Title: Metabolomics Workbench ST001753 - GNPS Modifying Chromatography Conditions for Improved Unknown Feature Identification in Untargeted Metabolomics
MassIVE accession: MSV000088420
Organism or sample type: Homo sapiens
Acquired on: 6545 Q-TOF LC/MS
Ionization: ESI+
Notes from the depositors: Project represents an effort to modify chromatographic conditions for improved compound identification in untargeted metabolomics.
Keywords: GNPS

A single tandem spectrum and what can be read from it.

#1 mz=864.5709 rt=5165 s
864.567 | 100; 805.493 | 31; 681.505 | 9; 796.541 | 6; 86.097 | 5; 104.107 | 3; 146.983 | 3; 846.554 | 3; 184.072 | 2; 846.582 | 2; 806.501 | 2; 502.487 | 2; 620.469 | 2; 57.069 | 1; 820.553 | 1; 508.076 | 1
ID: Tentative composition C46H84NNaO10P+.
